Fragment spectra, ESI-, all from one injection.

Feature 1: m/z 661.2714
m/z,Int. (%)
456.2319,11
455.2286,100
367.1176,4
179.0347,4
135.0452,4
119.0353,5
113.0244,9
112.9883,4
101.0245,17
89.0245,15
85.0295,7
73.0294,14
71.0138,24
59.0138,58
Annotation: Likely formula C30H46O16 ([M-H]-, ion C30H45O16-). Energy setting: 27.5.
Peaks: 455.2286 C23H35O9- | 179.0347 C9H7O4- | 135.0452 C8H7O2- | 119.0353 C4H7O4- | 113.0244 C5H5O3- | 112.9883 C4HO4- | 101.0245 C4H5O3- | 89.0245 C3H5O3- | 85.0295 C4H5O2- | 73.0294 C3H5O2- | 71.0138 C3H3O2- | 59.0138 C2H3O2-

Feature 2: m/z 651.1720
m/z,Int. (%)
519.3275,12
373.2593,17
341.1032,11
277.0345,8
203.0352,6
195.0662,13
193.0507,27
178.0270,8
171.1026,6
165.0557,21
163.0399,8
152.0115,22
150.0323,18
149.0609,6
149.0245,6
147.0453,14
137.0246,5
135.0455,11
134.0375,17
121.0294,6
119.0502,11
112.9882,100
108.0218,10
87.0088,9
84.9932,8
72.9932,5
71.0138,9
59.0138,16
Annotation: Low-mass fragments fit 149.0245 C8H5O3-, 137.0246 C7H5O3-, 121.0294 C7H5O2-, 119.0502 C8H7O-, 87.0088 C3H3O3-, 72.9932 C2HO3-, 71.0138 C3H3O2-, 59.0138 C2H3O2-. Energy setting: 27.5.

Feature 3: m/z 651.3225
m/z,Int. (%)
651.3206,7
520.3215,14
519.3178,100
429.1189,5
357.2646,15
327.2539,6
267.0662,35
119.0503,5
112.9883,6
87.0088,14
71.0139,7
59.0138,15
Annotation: Low-mass fragments fit 87.0088 C3H3O3-, 71.0139 C3H3O2-, 59.0138 C2H3O2-. Energy setting: 27.5.

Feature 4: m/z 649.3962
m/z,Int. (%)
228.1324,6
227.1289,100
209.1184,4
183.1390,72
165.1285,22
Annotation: Tentative composition C36H57O10-. Energy setting: 27.5.
Peaks: 227.1289 C12H19O4- | 209.1184 C12H17O3- | 183.1390 C11H19O2- | 165.1285 C11H17O-

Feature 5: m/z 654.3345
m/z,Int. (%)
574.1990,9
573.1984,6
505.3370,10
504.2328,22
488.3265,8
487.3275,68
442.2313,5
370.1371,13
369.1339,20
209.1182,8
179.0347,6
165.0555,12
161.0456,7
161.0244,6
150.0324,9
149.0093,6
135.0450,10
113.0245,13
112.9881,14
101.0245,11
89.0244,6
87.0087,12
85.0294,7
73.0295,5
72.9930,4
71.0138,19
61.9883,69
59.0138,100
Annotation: Low-mass fragments fit 113.0245 C5H5O3-, 101.0245 C4H5O3-, 89.0244 C3H5O3-, 87.0087 C3H3O3-, 85.0294 C4H5O2-, 73.0295 C3H5O2-, 71.0138 C3H3O2-, 59.0138 C2H3O2-. Energy setting: 27.5.

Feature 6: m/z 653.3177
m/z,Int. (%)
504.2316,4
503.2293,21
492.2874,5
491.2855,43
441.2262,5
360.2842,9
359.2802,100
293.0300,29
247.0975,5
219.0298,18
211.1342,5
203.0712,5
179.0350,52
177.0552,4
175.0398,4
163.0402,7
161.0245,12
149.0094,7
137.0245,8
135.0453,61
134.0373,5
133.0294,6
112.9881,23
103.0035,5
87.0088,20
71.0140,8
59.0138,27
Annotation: Ion formula C33H49O13-; adduct and structure open. Energy setting: 27.5.
Peaks: 503.2293 C27H35O9- (C6H14O4 lost) | 247.0975 C14H15O4- | 219.0298 C11H7O5- | 211.1342 C12H19O3- | 203.0712 C12H11O3- | 179.0350 C9H7O4- | 177.0552 C10H9O3- | 175.0398 C10H7O3- | 163.0402 C9H7O3- | 161.0245 C9H5O3- | 149.0094 C4H5O6- | 137.0245 C7H5O3- | 135.0453 C8H7O2- | 133.0294 C8H5O2- | 112.9881 C4HO4- | 103.0035 C3H3O4- | 87.0088 C3H3O3- | 71.0140 C3H3O2- | 59.0138 C2H3O2-

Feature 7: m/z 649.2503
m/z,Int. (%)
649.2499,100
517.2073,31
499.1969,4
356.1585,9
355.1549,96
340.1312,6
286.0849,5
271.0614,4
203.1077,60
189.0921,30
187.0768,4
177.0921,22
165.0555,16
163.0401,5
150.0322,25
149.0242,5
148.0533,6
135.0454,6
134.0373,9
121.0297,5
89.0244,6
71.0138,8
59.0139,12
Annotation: Tentative composition C32H41O14-. Energy setting: 27.5.
Peaks: 649.2499 precursor | 271.0614 C15H11O5- | 203.1077 C13H15O2- | 189.0921 C12H13O2- | 187.0768 C12H11O2- | 177.0921 C11H13O2- | 165.0555 C9H9O3- | 163.0401 C9H7O3- | 150.0322 C8H6O3-• | 149.0242 C8H5O3- | 135.0454 C8H7O2- | 121.0297 C7H5O2- | 89.0244 C3H5O3- | 71.0138 C3H3O2- | 59.0139 C2H3O2-

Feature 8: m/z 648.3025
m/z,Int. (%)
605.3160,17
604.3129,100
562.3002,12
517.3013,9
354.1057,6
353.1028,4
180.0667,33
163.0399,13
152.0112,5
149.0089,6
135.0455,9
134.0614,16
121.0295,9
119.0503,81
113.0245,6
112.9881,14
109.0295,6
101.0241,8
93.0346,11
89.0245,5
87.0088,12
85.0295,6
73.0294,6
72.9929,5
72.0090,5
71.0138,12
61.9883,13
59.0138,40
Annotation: Neutral losses: CO2 to 604.3129. Tentative formulas, best first: C33H46NO12-, score 0.82. If C33H46NO12-: fragment formulas: 604.3129 C32H46NO10-, 354.1057 C12H20NO11-, 180.0667 C9H10NO3-, 163.0399 C9H7O3-, 149.0089 C4H5O6-, 135.0455 C8H7O2-, 134.0614 C8H8NO-, 121.0295 C7H5O2-, 119.0503 C8H7O-, 113.0245 C5H5O3-, 112.9881 C4HO4-, 109.0295 C6H5O2-, 101.0241 C4H5O3-, 93.0346 C6H5O-, 89.0245 C3H5O3-, 87.0088 C3H3O3-, 85.0295 C4H5O2-, 73.0294 C3H5O2-, 72.9929 C2HO3-, 72.0090 C2H2NO2-, 71.0138 C3H3O2-, 59.0138 C2H3O2-. Energy setting: 27.5.

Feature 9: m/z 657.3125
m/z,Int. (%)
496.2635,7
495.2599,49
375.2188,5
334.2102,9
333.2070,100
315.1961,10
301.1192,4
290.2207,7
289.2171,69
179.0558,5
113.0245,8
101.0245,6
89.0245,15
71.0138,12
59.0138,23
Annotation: Likely formula C32H50O14 ([M-H]-, ion C32H49O14-). Class: Prenol lipids. Energy setting: 27.5.
Ranked candidates for C32H50O14 [M-H]-: CC1(C(=O)OC2OC(CO)C(O)C(O)C2O)CCCC2(C)C3CCC4CC3(CCC12)CC4C(=O)OC1OC(CO)C(O)C(O)C1O (in silico): 11% | none of these: 89%
Peaks: 495.2599 C26H39O9- (C6H10O5 lost) | 375.2188 C22H31O5- | 289.2171 C19H29O2- | 179.0558 C6H11O6- | 113.0245 C5H5O3- | 101.0245 C4H5O3- | 89.0245 C3H5O3- | 71.0138 C3H3O2- | 59.0138 C2H3O2-

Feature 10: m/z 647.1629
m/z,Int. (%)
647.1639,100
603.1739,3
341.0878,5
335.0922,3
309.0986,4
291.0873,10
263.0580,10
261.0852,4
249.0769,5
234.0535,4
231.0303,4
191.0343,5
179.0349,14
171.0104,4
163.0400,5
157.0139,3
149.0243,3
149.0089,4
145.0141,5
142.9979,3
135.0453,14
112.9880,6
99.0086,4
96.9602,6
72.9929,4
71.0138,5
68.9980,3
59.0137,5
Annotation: Neutral losses: CO2 to 603.1739. Low-mass fragments fit 99.0086 C4H3O3-, 72.9929 C2HO3-, 71.0138 C3H3O2-, 59.0137 C2H3O2-. Energy setting: 27.5.

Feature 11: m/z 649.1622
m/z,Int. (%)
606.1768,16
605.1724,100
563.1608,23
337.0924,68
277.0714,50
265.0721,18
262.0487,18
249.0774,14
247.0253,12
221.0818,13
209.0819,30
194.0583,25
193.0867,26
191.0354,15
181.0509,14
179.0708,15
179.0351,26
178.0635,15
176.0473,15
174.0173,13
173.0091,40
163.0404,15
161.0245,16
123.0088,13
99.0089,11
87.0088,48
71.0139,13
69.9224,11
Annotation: Low-mass fragments fit 99.0089 C4H3O3-, 87.0088 C3H3O3-, 71.0139 C3H3O2-. Energy setting: 27.5.

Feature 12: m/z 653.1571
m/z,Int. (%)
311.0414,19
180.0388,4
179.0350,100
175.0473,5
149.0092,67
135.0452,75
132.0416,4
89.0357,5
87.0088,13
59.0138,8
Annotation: Low-mass fragments fit 87.0088 C3H3O3-, 59.0138 C2H3O2-. Energy setting: 27.5.

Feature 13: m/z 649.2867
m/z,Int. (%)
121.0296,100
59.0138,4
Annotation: Tentative composition C33H45O13-. Energy setting: 27.5.
Peaks: 121.0296 C7H5O2- | 59.0138 C2H3O2-

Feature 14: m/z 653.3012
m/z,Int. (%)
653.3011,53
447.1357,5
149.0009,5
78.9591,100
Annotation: Tentative composition C33H51O9P2-. Energy setting: 27.5.
Peaks: 653.3011 precursor | 447.1357 C19H29O8P2- | 149.0009 C4H6O4P- | 78.9591 O3P-

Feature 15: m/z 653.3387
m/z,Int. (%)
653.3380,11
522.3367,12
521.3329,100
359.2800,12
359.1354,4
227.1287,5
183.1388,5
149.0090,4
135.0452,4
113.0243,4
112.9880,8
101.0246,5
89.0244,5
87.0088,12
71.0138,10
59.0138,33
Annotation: Low-mass fragments fit 101.0246 C4H5O3-, 87.0088 C3H3O3-, 71.0138 C3H3O2-, 59.0138 C2H3O2-. Energy setting: 27.5.

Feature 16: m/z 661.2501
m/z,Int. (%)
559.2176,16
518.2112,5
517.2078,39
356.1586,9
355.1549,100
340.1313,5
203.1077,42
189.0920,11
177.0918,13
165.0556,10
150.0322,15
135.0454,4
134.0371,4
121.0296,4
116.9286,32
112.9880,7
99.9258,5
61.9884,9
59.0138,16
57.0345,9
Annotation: Tentative composition C33H41O14-. Energy setting: 27.5.

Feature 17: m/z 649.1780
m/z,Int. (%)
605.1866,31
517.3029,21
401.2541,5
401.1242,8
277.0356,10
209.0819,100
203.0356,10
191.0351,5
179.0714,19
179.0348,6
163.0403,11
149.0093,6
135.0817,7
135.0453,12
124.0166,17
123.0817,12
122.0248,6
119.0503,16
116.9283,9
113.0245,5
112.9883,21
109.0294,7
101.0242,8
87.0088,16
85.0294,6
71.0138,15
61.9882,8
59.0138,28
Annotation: Tentative composition C30H33O16-. Energy setting: 27.5.
Peaks: 401.1242 C21H21O8- | 277.0356 C13H9O7- | 209.0819 C11H13O4- | 203.0356 C11H7O4- | 191.0351 C10H7O4- | 179.0714 C10H11O3- | 179.0348 C9H7O4- | 163.0403 C9H7O3- | 149.0093 C4H5O6- | 135.0817 C9H11O- | 135.0453 C8H7O2- | 124.0166 C6H4O3-• | 123.0817 C8H11O- | 119.0503 C8H7O- | 113.0245 C5H5O3- | 112.9883 C4HO4- | 109.0294 C6H5O2- | 101.0242 C4H5O3- | 87.0088 C3H3O3- | 85.0294 C4H5O2- | 71.0138 C3H3O2- | 59.0138 C2H3O2-

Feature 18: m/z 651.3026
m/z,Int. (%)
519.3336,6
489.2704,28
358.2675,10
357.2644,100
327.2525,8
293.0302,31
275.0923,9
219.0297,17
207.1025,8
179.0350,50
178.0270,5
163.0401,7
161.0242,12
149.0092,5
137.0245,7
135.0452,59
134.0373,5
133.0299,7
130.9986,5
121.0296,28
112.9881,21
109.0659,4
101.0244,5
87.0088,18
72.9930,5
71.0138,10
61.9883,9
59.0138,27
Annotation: Ion formula C33H47O13-; adduct and structure open. Energy setting: 27.5.
Peaks: 519.3336 C30H47O7- (C3O6 lost) | 489.2704 C24H41O10- (C9H6O3 lost) | 293.0302 C13H9O8- | 275.0923 C15H15O5- | 219.0297 C11H7O5- | 207.1025 C12H15O3- | 179.0350 C9H7O4- | 163.0401 C9H7O3- | 161.0242 C9H5O3- | 149.0092 C4H5O6- | 137.0245 C7H5O3- | 135.0452 C8H7O2- | 133.0299 C8H5O2- | 130.9986 C4H3O5- | 121.0296 C7H5O2- | 112.9881 C4HO4- | 109.0659 C7H9O- | 101.0244 C4H5O3- | 87.0088 C3H3O3- | 72.9930 C2HO3- | 71.0138 C3H3O2- | 59.0138 C2H3O2-

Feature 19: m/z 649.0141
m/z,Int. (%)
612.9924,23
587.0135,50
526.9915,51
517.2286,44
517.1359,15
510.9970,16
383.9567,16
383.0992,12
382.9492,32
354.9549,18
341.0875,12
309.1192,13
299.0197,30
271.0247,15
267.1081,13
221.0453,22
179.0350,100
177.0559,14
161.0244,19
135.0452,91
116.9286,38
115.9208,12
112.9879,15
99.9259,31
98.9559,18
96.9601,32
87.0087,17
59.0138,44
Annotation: Low-mass fragments fit 87.0087 C3H3O3-, 59.0138 C2H3O2-. Energy setting: 27.5.

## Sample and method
Study organism: Pterocarpus macrocarpus
MS platform: Q Exactive
Title: Reference metabolome of Pterocarpus macrocarpus, several tissues, redundant spectra removed
